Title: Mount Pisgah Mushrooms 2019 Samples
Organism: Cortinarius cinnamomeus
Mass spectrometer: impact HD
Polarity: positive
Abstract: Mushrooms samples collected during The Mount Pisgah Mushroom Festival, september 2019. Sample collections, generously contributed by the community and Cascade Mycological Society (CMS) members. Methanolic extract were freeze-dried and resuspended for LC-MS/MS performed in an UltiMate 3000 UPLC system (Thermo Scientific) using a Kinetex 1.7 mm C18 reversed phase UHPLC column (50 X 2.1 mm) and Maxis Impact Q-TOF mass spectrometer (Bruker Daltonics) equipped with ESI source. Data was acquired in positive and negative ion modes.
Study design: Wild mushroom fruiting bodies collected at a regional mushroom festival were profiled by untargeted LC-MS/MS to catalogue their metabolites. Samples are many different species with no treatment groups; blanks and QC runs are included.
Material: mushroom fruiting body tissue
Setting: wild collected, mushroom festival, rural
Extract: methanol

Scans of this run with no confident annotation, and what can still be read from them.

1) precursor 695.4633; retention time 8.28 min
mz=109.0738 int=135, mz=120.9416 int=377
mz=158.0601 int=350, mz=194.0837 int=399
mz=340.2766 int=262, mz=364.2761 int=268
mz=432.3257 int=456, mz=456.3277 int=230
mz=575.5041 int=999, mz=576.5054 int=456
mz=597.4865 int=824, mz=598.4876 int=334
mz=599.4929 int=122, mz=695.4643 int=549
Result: Likely the lipid PA 34:2 (C37H69O8P, [M+Na]+).
Annotated peaks: 340.2766 C24H36O+•; 364.2761 C26H36O+•; 432.3257 C27H44O4+•; 575.5041 C35H68NaO4+; 597.4865 C37H66NaO4+ (loss of H3PO4); 695.4643 C37H69NaO8P+ precursor

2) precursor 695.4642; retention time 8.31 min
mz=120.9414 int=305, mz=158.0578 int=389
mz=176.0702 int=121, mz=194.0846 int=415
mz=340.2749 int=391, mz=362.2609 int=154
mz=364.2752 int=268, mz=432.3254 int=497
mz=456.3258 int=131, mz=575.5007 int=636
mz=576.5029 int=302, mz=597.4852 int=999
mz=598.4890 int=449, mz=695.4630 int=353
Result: Likely the lipid PA 34:2 (C37H69O8P, [M+Na]+).
Annotated peaks: 362.2609 C26H34O+•; 432.3254 C27H44O4+•; 575.5007 C35H68NaO4+; 597.4852 C37H66NaO4+ (loss of H3PO4); 695.4630 C37H69NaO8P+ precursor

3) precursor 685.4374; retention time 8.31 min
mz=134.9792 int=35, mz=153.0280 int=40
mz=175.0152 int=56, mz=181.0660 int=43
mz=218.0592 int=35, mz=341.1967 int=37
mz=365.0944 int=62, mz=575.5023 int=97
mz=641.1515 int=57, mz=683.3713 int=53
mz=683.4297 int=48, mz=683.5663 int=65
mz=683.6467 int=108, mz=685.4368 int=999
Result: Tentative composition C42H63NaO4P+. Another ion of the same compound would help confirm this.

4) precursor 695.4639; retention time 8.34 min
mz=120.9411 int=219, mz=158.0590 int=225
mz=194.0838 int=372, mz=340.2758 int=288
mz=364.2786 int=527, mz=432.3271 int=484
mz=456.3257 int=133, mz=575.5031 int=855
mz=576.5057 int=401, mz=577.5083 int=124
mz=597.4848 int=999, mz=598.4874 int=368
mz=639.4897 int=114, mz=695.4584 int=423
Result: Likely the lipid PA 34:2 (C37H69O8P, [M+Na]+).
Annotated peaks: 340.2758 C24H36O+•; 575.5031 C35H68NaO4+; 597.4848 C37H66NaO4+ (loss of H3PO4); 695.4584 C37H69NaO8P+ precursor

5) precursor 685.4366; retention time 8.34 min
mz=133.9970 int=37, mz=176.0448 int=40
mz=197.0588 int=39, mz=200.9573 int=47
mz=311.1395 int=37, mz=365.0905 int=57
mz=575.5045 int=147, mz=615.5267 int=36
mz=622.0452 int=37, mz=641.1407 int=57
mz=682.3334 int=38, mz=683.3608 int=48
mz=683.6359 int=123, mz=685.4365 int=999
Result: Tentative composition C42H63NaO4P+. Another ion of the same compound would help confirm this.

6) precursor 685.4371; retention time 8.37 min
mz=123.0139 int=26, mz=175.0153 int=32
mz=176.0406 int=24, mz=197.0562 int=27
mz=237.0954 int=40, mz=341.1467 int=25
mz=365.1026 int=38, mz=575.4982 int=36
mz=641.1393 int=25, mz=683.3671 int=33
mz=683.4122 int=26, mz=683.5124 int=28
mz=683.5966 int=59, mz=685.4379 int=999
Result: Tentative composition C42H63NaO4P+. Another ion of the same compound would help confirm this.

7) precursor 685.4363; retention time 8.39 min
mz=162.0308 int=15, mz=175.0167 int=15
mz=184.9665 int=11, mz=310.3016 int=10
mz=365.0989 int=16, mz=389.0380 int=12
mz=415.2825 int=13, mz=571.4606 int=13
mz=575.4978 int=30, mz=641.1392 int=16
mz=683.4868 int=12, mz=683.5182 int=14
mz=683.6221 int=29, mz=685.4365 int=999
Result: Tentative composition C42H63NaO4P+. Another ion of the same compound would help confirm this.

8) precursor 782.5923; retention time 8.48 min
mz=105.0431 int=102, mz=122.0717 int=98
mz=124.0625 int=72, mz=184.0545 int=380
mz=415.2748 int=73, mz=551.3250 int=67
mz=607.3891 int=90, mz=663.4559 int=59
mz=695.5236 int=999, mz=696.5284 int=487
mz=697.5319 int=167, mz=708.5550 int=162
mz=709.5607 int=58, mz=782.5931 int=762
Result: Tentative composition C48H80NO7+.
Annotated peaks: 695.5236 C44H71O6+ (loss of C4H9NO); 708.5550 C45H74NO5+ (loss of C3H6O2); 782.5931 C48H80NO7+ precursor

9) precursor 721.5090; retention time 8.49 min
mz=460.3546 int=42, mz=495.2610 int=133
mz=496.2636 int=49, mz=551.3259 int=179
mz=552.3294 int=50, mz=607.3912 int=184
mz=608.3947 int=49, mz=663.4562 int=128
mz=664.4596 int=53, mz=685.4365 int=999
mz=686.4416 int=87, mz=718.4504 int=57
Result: Tentative composition C44H70N2O4P+. Another ion of the same compound would help confirm this. Much of the strong signal is not assigned to this ion.

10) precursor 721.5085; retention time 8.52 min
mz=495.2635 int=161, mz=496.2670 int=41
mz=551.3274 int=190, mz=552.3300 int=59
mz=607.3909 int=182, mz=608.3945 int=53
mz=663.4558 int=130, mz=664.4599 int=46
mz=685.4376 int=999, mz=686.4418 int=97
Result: Tentative composition C44H70N2O4P+. Another ion of the same compound would help confirm this. Much of the strong signal is not assigned to this ion.

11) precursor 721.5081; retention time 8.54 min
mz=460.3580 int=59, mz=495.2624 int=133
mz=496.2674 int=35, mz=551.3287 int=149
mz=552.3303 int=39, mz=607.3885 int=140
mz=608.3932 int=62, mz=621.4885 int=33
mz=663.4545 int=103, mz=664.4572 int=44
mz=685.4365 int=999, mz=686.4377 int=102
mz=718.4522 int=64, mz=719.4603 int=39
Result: Tentative composition C44H70N2O4P+. Another ion of the same compound would help confirm this. Much of the strong signal is not assigned to this ion.

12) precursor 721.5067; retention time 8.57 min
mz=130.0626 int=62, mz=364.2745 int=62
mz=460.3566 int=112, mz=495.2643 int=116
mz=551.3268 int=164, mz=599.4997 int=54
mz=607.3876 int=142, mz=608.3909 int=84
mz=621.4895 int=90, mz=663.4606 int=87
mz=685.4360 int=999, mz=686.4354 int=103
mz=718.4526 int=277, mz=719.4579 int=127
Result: Tentative composition C44H70N2O4P+. Another ion of the same compound would help confirm this. Much of the strong signal is not assigned to this ion.

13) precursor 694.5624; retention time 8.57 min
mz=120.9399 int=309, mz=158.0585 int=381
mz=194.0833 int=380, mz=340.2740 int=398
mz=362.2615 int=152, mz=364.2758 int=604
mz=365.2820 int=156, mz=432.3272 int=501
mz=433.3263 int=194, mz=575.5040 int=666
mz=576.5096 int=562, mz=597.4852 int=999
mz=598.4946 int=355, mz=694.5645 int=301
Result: Unknown.

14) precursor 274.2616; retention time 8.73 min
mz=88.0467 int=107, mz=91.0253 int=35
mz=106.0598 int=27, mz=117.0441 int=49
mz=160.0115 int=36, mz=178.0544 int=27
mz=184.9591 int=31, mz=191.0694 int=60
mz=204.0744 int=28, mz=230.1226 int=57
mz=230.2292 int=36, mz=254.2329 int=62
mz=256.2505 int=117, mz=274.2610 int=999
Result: Neutral losses: H2O to 256.2505.

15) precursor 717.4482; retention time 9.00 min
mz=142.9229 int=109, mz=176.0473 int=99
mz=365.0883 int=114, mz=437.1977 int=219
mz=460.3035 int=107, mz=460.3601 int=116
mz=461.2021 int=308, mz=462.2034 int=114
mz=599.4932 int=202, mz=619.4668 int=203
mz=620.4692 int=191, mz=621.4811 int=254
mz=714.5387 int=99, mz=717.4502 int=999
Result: Composition C39H67NaO8P+; not identified further. A better scan would help confirm this.
